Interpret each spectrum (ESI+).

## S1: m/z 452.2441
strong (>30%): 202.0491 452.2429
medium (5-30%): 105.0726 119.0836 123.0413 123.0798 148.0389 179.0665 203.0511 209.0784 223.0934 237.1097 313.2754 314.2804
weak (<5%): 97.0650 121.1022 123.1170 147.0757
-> Tentatively GERI-BP001, CC(=O)OC1CCC2(C)C3Cc4c(cc(-c5cccnc5)oc4=O)OC3(C)CCC2C1(C)C (C27H33NO5, [M+H]+). RT 297 s.
Peaks:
  452.2429 precursor
  202.0491 C11H8NO3+
  148.0389 C8H6NO2+
  123.1170 C9H15+
  97.0650 C6H9O+
Candidates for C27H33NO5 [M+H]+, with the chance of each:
  GERI-BP001, CC(=O)OC1CCC2(C)C3Cc4c(cc(-c5cccnc5)oc4=O)OC3(C)CCC2C1(C)C (68%)
  COC(=O)C1CCC2(C)C3Cc4c(cc(-c5cccnc5)oc4=O)OC3(C)CCC2C1(C)C (3%)
  other (29%)

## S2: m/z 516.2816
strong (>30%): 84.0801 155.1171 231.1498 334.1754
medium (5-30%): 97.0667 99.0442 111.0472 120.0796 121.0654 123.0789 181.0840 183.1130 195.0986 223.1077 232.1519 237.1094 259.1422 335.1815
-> C26H38N5O6+; most likely C26H37N5O6 as [M+H]+. No structure assigned. RT 319 s.
Peaks:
  334.1754 C17H24N3O4+ (loss of C9H14N2O2)
  259.1422 C15H19N2O2+
  223.1077 C11H15N2O3+
  183.1130 C9H15N2O2+
  155.1171 C8H15N2O+
  120.0796 C8H10N+
  99.0442 C5H7O2+
  84.0801 C5H10N+

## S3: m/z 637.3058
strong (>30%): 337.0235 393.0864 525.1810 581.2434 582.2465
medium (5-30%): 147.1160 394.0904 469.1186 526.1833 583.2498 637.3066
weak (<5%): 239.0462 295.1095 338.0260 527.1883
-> Ion formula probably C33H51O8P2+. RT 365 s.

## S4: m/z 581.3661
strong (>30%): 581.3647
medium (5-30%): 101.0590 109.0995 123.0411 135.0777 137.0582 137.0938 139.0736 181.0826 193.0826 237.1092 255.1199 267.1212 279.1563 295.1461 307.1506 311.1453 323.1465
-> Ranked ion formulas (unconfirmed): C30H54NaO9+ (score 0.14, explains 86%). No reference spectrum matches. RT 310 s.

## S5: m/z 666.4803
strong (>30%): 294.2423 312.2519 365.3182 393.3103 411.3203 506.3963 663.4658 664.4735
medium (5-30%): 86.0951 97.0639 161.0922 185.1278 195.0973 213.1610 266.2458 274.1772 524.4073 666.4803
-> Ion formula probably C35H64N5O7+. RT 335 s.
Peaks:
  411.3203 C23H43N2O4+
  393.3103 C23H41N2O3+
  365.3182 C27H41+
  312.2519 C18H34NO3+
  294.2423 C18H32NO2+
  266.2458 C17H32NO+
  195.0973 C6H15N2O5+
  185.1278 C9H17N2O2+
  161.0922 C6H13N2O3+
  97.0639 C6H9O+
  86.0951 C5H12N+
Candidates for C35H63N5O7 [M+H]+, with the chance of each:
  CC(C)CCCCC(C)(C)CCCC1CC(=O)NCC(=O)NC(C(C)C)C(=O)NC(CC(C)C)C(=O)NC(C)C(=O)NC(C)C(=O)O1 (14%)
  other (86%)

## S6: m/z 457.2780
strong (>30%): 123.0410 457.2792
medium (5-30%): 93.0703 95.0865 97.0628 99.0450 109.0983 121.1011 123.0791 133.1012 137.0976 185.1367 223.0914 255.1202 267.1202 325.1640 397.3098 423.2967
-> Fragments with one fitting formula: 133.1012 C10H13+, 121.1011 C9H13+, 93.0703 C7H9+. No confident formula. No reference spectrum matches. RT 308 s.

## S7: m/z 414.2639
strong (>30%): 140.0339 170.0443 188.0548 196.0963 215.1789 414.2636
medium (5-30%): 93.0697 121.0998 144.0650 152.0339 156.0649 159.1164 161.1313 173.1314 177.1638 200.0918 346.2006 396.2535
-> C25H36NO4+; most likely C25H35NO4 as [M+H]+. No structure assigned. RT 350 s.
Peaks:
  414.2636 precursor
  396.2535 C25H34NO3+ (loss of H2O)
  346.2006 C20H28NO4+ (loss of C5H8)
  215.1789 C16H23+ (loss of C9H13NO4)
  200.0918 C9H14NO4+
  196.0963 C10H14NO3+
  177.1638 C13H21+
  173.1314 C13H17+
  170.0443 C7H8NO4+
  161.1313 C12H17+
  159.1164 C12H15+
  156.0649 C7H10NO3+
  152.0339 C7H6NO3+
  144.0650 C6H10NO3+
  140.0339 C6H6NO3+
  121.0998 C9H13+
  93.0697 C7H9+
Candidates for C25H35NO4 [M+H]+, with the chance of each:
  Phomasetin, CC=CC=CC1C(C)=CC2CC(C)CCC2C1(C)C(O)=C1C(=O)C(CO)N(C)C1=O (48%)
  Coniosetin, CC=CC=CC1C(C)=CC2CC(C)CCC2C1(C)C(O)=C1C(=O)C(C(C)O)N=C1O (16%)
  other (36%)

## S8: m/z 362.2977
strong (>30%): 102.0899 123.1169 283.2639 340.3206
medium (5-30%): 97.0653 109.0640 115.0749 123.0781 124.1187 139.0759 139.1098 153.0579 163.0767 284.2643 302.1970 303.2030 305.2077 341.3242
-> Fragments with one fitting formula: 123.1169 C9H15+, 115.0749 C6H11O2+. No confident formula. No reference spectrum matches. RT 293 s.

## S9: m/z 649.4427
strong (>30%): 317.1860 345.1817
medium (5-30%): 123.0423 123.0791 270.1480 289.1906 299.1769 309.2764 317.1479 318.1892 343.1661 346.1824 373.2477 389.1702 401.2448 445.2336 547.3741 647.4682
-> No confident formula. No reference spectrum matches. RT 376 s.

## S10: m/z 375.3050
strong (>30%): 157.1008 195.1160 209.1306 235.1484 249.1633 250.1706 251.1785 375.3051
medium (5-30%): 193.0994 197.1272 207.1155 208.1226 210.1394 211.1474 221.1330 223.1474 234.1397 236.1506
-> Ion formula probably C28H39+. This ion alone may not settle the call. RT 326 s.
Peaks:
  375.3051 precursor
  251.1785 C19H23+ (loss of C9H16)
  250.1706 C19H22+•
  249.1633 C19H21+ (loss of C9H18)
  234.1397 C18H18+•
  223.1474 C17H19+ (loss of C11H20)
  211.1474 C16H19+ (loss of C12H20)
  210.1394 C16H18+•
  209.1306 C16H17+ (loss of C12H22)
  207.1155 C16H15+ (loss of C12H24)
  195.1160 C15H15+ (loss of C13H24)
  193.0994 C15H13+ (loss of C13H26)
  157.1008 C12H13+

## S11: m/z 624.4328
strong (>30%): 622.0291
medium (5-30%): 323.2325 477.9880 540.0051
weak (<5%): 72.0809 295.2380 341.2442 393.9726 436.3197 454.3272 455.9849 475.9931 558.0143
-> The ion is C32H58N5O7+. A better scan would help confirm this. Some main peaks are unassigned, so the spectrum may be mixed. RT 307 s.

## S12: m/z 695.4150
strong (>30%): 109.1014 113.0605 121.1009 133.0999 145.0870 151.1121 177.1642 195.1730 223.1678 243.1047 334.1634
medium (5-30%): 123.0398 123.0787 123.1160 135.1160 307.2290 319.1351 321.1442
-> Fragments with one fitting formula: 135.1160 C10H15+, 133.0999 C10H13+, 123.1160 C9H15+, 121.1009 C9H13+, 109.1014 C8H13+. No confident formula. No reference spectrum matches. RT 373 s.

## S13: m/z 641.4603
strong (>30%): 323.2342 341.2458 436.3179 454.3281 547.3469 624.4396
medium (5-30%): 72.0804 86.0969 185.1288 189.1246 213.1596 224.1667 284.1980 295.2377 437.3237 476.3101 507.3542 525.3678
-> Ion formula probably C32H61N6O7+. RT 306 s.
Peaks:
  476.3101 C28H44O6+•
  454.3281 C29H44NO3+ (loss of C3H17N5O4)
  436.3179 C29H42NO2+
  341.2458 C23H33O2+
  295.2377 C17H31N2O2+
  213.1596 C11H21N2O2+
  189.1246 C11H15N3+•
  86.0969 C5H12N+
  72.0804 C4H10N+

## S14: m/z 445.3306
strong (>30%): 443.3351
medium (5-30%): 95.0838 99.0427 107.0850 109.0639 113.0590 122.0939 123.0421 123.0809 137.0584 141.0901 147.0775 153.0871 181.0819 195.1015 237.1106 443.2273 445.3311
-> Ion formula probably C28H45O4+. A better scan would help confirm this. RT 355 s.

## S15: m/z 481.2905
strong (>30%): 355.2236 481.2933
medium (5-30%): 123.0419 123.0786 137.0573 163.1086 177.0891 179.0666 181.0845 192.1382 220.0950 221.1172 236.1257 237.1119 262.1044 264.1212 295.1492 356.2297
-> No confident formula. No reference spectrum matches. RT 359 s.

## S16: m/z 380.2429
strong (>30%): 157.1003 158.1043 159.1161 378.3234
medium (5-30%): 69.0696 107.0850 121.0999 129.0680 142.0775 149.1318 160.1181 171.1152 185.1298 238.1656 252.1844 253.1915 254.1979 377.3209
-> Ion formula probably C21H34NO5+. RT 353 s.
Peaks:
  171.1152 C13H15+
  159.1161 C12H15+
  157.1003 C12H13+
  149.1318 C11H17+
  142.0775 C11H10+•
  121.0999 C9H13+
  107.0850 C8H11+
  69.0696 C5H9+

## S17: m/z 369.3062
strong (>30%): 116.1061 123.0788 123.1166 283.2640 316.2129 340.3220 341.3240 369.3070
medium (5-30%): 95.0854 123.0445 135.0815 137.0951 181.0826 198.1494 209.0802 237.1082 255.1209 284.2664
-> Fragments with one fitting formula: 123.1166 C9H15+, 95.0854 C7H11+. No confident formula. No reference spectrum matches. RT 302 s.

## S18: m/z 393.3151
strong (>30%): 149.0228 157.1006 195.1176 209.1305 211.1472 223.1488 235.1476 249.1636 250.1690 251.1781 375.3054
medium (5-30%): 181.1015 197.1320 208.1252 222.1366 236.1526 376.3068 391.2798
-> Ion formula probably C28H41O+. The call may need more than this one scan. RT 326 s.

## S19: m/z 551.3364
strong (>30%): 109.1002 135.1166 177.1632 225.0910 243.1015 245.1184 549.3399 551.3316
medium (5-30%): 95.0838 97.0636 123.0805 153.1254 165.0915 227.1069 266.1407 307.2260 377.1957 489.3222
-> C34H47O6+; most likely C34H46O6 as [M+H]+. No structure assigned. RT 373 s.
Peaks:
  551.3316 precursor
  377.1957 C21H29O6+ (loss of C13H18)
  307.2260 C19H31O3+
  243.1015 C15H15O3+
  225.0910 C15H13O2+
  177.1632 C13H21+
  135.1166 C10H15+
  109.1002 C8H13+
  97.0636 C6H9O+

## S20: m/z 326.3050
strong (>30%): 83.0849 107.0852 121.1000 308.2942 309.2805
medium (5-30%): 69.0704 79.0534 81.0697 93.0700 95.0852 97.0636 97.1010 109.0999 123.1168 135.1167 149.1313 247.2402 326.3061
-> A weak lead: NAE 18:1, C20H39NO2, [M+H]+. RT 347 s.
Peaks:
  326.3061 precursor
  308.2942 C20H38NO+ (loss of H2O)
  247.2402 C18H31+ (loss of C2H9NO2)
  149.1313 C11H17+ (loss of C9H23NO2)
  135.1167 C10H15+ (loss of C10H25NO2)
  123.1168 C9H15+
  121.1000 C9H13+
  109.0999 C8H13+
  107.0852 C8H11+
  97.1010 C7H13+
  97.0636 C6H9O+
  95.0852 C7H11+
  93.0700 C7H9+
  83.0849 C6H11+
  81.0697 C6H9+
  79.0534 C6H7+
  69.0704 C5H9+

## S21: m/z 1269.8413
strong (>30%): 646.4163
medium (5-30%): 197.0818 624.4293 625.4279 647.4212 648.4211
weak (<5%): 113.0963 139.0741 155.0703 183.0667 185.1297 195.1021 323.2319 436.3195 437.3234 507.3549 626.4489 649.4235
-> The ion is C64H114N10NaO14+. This ion alone may not settle the call. Some main peaks are unassigned, so the spectrum may be mixed. RT 306 s.

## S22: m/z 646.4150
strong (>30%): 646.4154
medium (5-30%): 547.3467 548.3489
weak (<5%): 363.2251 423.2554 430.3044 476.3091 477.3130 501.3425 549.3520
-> C32H57N5NaO7+; most likely C32H57N5O7 as [M+Na]+. No structure assigned. This ion alone may not settle the call. RT 305 s.
Peaks:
  646.4154 precursor
  430.3044 C25H40N3O3+

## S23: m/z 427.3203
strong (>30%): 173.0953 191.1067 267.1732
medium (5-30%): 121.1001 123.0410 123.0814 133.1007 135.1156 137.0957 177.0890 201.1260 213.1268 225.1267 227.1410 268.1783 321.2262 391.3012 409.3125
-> The ion is C28H43O3+. A better scan would help confirm this. RT 351 s.
Peaks:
  267.1732 C19H23O+ (loss of C9H20O2)
  227.1410 C16H19O+
  225.1267 C16H17O+
  213.1268 C15H17O+
  201.1260 C14H17O+
  191.1067 C12H15O2+
  173.0953 C12H13O+
  137.0957 C9H13O+
  135.1156 C10H15+
  133.1007 C10H13+
  121.1001 C9H13+

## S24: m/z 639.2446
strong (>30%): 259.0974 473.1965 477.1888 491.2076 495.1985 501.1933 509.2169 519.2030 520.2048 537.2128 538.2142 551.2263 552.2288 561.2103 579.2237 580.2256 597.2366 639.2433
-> Tentatively CC(=O)OC1(C)C(=O)C2=COC3(C=C2C(=C2C(=O)C(C)(OC(C)=O)C(=O)C4=COC5(CCCC(C)O5)CC42)C1=O)CCCC(C)O3 (C34H38O12, [M+H]+). RT 298 s.

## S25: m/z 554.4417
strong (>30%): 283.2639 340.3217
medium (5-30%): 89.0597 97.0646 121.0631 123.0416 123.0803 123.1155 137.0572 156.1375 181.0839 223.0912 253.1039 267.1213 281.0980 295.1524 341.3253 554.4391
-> Fragments with one fitting formula: 156.1375 C9H18NO+, 123.1155 C9H15+, 97.0646 C6H9O+, 89.0597 C4H9O2+. No confident formula. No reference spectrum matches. RT 334 s.

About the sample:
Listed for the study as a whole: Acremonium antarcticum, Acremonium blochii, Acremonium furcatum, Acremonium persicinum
Instrument: impact HD
Preparation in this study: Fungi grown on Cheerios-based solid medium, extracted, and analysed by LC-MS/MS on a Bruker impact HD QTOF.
Medium: Cheerios-based medium
Material: fungal culture extract
Data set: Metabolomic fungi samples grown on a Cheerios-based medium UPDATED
